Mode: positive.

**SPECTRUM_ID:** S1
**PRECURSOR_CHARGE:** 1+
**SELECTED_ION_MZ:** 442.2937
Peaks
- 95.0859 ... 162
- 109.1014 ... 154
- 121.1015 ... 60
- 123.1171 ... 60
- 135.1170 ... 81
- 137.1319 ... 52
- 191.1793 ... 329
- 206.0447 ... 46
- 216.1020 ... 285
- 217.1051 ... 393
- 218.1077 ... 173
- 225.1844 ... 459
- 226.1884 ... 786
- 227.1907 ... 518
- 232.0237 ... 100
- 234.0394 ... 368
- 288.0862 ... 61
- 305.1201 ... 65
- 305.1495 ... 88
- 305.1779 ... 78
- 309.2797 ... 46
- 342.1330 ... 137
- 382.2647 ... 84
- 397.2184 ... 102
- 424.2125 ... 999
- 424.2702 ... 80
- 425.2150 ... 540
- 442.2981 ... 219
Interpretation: Small ions: 135.1170 C10H15+, 123.1171 C9H15+, 121.1015 C9H13+, 109.1014 C8H13+, 95.0859 C7H11+. Eluted at 417 s.

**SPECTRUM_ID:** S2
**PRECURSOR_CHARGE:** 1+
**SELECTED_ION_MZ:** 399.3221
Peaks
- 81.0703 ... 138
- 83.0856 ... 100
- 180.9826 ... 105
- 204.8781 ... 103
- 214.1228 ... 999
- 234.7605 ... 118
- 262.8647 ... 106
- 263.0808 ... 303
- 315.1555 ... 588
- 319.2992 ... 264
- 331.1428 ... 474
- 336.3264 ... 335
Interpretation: Small ions: 83.0856 C6H11+, 81.0703 C6H9+. Eluted at 417 s.

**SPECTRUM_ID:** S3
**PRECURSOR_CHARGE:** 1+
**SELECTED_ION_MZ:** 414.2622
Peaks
- 184.1122 ... 999 = C13H14N+
- 215.1068 ... 177 = C14H15O2+
- 228.1392 ... 56 = C15H18NO+
- 229.1416 ... 61
- 252.1748 ... 95 = C18H22N+
- 305.0721 ... 47
- 305.1120 ... 71
- 305.1424 ... 110
- 305.1711 ... 118
- 414.2654 ... 81 = C25H36NO4+ (precursor)
Interpretation: Best ion formula, uncertain: C25H36NO4+. This scan alone may not settle the call. (p = 0.84). Eluted at 418 s.
Ranked candidates: Piericidin C1, COc1nc(CC=C(C)CC=CC(C)=CC(C)C(O)C2(C)OC2C)c(C)c(O)c1OC as [M+H-H2O]+: 7%; CC=C(C)C(=O)C(C)C=C(C)CC=CC(C)=CCc1nc(OC)c(OC)c(O)c1C as [M+H]+ (in silico): 7%; none of these: 86%

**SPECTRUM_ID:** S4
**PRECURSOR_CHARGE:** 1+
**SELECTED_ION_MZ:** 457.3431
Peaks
- 119.0493 ... 169 = C8H7O+
- 120.0530 ... 63
- 147.0444 ... 126 = C9H7O2+
- 171.0143 ... 42
- 186.0918 ... 67 = C12H12NO+
- 198.1276 ... 999 = C14H16N+
- 216.1023 ... 68 = C13H14NO2+
- 225.1851 ... 236 = C14H25O2+
- 394.2756 ... 67 = C26H36NO2+
- 399.2150 ... 61
Interpretation: Best ion formula, uncertain: C28H45N2O3+. (p = 0.75). Eluted at 420 s.

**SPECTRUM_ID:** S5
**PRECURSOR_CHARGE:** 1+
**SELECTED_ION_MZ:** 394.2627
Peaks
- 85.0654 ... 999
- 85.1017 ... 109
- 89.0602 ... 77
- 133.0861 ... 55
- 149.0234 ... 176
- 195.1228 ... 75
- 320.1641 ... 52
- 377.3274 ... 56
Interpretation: Ranked ion formulas (unconfirmed): C19H40NO5S+ 0.83. If right, neutral C19H39NO5S, [M+H]+. If C19H40NO5S+: fragments: 195.1228 C8H19O5+, 85.1017 C6H13+, 85.0654 C5H9O+. Eluted at 421 s.

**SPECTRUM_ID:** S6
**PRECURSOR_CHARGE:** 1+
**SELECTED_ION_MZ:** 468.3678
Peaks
- 109.1015 ... 54 = C8H13+
- 153.0908 ... 60 = C9H13O2+
- 209.1535 ... 999 = C13H21O2+
- 237.1847 ... 303 = C15H25O2+
- 251.1639 ... 66 = C15H23O3+
- 265.1797 ... 758 = C16H25O3+
- 331.2251 ... 64
- 349.2371 ... 733
Interpretation: Best ion formula, uncertain: C27H50NO5+. (p = 0.59). Eluted at 424 s.

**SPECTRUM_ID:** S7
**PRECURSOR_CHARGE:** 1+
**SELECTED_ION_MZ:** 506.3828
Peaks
- 80.9484 ... 63
- 95.0861 ... 68 = C7H11+
- 149.0241 ... 48 = C8H5O3+
- 153.0544 ... 43 = C8H9O3+
- 211.1686 ... 257
- 219.1733 ... 89
- 225.1850 ... 273 = C14H25O2+
- 237.1484 ... 468 = C14H21O3+
- 251.1638 ... 614 = C15H23O3+
- 251.1881 ... 60
- 296.1935 ... 42
- 305.0483 ... 44
- 305.0751 ... 63
- 443.3163 ... 69 = C28H43O4+
- 461.2624 ... 53
- 461.3258 ... 999 = C28H45O5+
- 461.3893 ... 71
Interpretation: Likely formula C30H48O5 ([M+NH4]+, ion C30H52NO5+). (p = 0.83). Eluted at 443 s.

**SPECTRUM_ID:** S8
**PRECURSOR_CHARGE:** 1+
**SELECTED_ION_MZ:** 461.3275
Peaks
- 81.0707 ... 57 = C6H9+
- 136.1169 ... 49
- 153.0551 ... 62 = C8H9O3+
- 211.1689 ... 409 = C13H23O2+
- 225.1851 ... 146 = C14H25O2+
- 237.1485 ... 547 = C14H21O3+
- 251.1640 ... 999 = C15H23O3+
- 251.1878 ... 71
- 253.1800 ... 47 = C15H25O3+
- 305.0284 ... 50
- 305.0609 ... 72
- 305.0938 ... 91
- 305.1228 ... 65
- 308.3477 ... 43
- 443.3176 ... 41 = C28H43O4+
- 461.3296 ... 566 = C28H45O5+ (precursor)
Interpretation: Best ion formula, uncertain: C28H45O5+. This ion alone may not settle the call. (p = 0.73). Eluted at 448 s.

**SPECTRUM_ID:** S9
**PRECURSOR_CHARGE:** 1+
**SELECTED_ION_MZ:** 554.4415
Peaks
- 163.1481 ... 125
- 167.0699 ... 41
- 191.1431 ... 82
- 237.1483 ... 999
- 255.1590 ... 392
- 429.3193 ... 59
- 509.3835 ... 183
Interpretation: Precursor loses C2H7N to 509.3835. Ranked ion formulas (unconfirmed): C32H60NO6+ 0.88. If C32H60NO6+: fragments: 509.3835 C30H53O6+, 255.1590 C14H23O4+, 237.1483 C14H21O3+, 191.1431 C13H19O+, 167.0699 C9H11O3+, 163.1481 C12H19+. Eluted at 450 s.

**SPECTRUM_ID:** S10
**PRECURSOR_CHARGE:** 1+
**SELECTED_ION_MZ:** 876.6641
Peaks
- 85.1017 ... 194 = C6H13+
- 87.0445 ... 92 = C4H7O2+
- 89.0602 ... 999 = C4H9O2+
- 97.1015 ... 46 = C7H13+
- 117.0912 ... 117 = C6H13O2+
- 131.0694 ... 48
- 133.0858 ... 509 = C6H13O3+
- 141.1540 ... 42
- 177.1115 ... 212
- 305.1247 ... 93 = C13H21O8+
- 305.1546 ... 134 = C21H21O2+
- 305.1845 ... 68
- 458.2939 ... 43
- 507.0340 ... 57
Interpretation: [M+NH4]+ of C44H90O15; a weak lead is CCCCCCCCCCCCCCCCOCCOCCOCCOCCOCCOCCOCCOCCOCCOCCOCCOCCOCCOCCO or something close to it. Likely class: Organooxygen compounds. (p = 0.52). Eluted at 454 s.
Ranked candidates for C44H90O15 [M+NH4]+: CCCCCCCCCCCCCCCCOCCOCCOCCOCCOCCOCCOCCOCCOCCOCCOCCOCCOCCOCCO: 43%; none of these: 57%

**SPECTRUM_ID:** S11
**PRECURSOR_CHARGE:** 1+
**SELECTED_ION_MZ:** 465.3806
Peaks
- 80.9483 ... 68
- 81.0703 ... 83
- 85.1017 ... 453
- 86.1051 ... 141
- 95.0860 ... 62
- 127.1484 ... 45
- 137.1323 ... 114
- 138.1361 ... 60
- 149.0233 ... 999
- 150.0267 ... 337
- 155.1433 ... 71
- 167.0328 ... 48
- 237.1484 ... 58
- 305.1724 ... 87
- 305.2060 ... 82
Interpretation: Small ions: 155.1433 C10H19O+, 137.1323 C10H17+, 95.0860 C7H11+, 85.1017 C6H13+, 81.0703 C6H9+. Eluted at 464 s.

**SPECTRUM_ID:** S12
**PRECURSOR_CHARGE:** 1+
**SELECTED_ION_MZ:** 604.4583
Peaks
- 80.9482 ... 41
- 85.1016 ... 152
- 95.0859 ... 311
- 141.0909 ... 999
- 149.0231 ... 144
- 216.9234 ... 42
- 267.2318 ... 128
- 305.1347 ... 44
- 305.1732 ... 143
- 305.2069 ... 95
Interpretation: Small ions: 95.0859 C7H11+, 85.1016 C6H13+. Eluted at 464 s.

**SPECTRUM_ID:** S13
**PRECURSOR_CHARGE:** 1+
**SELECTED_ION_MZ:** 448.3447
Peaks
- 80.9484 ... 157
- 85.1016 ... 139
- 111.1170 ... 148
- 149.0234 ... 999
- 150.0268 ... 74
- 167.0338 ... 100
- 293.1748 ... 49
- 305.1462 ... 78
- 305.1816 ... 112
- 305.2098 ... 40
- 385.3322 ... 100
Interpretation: Small ions: 111.1170 C8H15+, 85.1016 C6H13+. Ranked ion formulas (unconfirmed): C24H50NO4S+ 0.21. Eluted at 466 s.

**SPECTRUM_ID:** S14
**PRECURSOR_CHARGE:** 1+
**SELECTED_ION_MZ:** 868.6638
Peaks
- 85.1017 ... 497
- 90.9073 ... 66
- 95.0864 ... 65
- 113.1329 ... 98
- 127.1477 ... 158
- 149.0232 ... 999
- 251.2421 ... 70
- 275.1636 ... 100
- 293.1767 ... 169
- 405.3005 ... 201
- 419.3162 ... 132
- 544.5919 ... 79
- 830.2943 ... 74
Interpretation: Small ions: 127.1477 C9H19+, 113.1329 C8H17+, 95.0864 C7H11+, 85.1017 C6H13+. Eluted at 475 s.

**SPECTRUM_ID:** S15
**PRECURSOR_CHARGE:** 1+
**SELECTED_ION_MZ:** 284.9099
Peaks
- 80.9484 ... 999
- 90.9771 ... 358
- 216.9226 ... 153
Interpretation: Likely inorganic or metal-containing ion. (p = 0.80). Eluted at 476 s.

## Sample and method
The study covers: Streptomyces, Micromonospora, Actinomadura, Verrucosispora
Acquired on: Q Exactive
This injection: medium: medium A1; method: Q Exactive, C18, positive mode; strain: PTE-072; extract: ethyl acetate; time: 7 days; material: bacterial culture crude extract
Title: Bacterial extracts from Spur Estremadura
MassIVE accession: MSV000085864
